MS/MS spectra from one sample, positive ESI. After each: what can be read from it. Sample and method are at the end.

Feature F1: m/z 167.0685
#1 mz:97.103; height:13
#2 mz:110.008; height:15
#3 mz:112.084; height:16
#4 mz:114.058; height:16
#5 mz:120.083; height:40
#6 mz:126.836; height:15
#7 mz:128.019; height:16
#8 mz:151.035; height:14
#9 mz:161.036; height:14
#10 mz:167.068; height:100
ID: Unassigned. Retention 0.9 min.

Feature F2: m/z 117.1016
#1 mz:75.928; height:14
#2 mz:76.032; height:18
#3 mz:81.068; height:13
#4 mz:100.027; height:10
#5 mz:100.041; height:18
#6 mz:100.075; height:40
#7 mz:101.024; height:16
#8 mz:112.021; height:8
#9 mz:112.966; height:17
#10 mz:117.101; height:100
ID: Neutral losses: NH3 to 100.075. Retention 0.9 min.

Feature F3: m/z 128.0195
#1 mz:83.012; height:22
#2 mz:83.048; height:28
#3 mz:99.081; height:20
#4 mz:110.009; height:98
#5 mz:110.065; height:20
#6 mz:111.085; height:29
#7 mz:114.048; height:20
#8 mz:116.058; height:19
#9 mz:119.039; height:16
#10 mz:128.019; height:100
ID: Neutral losses: H2O to 110.009. Low-mass fragments fit 83.012 C4H3O2+. Retention 1.0 min.

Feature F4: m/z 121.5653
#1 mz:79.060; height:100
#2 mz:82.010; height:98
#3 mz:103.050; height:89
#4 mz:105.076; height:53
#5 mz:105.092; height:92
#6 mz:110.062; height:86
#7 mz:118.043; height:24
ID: Unassigned. Retention 1.1 min.

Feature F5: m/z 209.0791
#1 mz:97.988; height:11
#2 mz:105.034; height:66; annotation:C7H5O+
#3 mz:106.975; height:9
#4 mz:113.054; height:9
#5 mz:149.060; height:100; annotation:C9H9O2+
#6 mz:154.062; height:9
#7 mz:172.078; height:11
#8 mz:191.070; height:15
#9 mz:196.057; height:9
#10 mz:209.078; height:63; annotation:C9H14NaO4+ (precursor)
ID: Ion formula probably C9H14NaO4+. Retention 1.1 min.

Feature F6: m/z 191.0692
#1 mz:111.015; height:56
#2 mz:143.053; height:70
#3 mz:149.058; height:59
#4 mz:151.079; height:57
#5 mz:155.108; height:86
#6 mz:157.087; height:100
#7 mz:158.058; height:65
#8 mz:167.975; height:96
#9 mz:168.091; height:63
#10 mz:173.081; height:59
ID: Neutral losses: C2H2O to 149.058. Retention 1.6 min.

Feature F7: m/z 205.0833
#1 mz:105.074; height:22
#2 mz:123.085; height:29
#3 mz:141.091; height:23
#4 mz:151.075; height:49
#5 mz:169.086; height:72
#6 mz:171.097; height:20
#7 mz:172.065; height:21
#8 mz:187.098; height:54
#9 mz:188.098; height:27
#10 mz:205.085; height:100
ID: Unassigned. Retention 1.9 min.

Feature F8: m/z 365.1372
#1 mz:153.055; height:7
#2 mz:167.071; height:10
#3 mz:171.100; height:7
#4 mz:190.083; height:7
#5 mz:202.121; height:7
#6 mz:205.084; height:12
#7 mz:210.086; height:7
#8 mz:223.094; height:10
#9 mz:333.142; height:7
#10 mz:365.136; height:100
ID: The ion is C20H22NaO5+. This ion alone may not settle the call. Retention 1.9 min.

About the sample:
Sample origin: Homo sapiens
Mass spectrometer: maXis
Preparation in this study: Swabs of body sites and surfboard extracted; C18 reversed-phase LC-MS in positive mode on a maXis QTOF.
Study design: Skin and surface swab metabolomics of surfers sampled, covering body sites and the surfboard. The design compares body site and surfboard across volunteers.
Material: surfboard surface swab
Method: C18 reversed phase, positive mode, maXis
Data set: Surferbiome Ireland
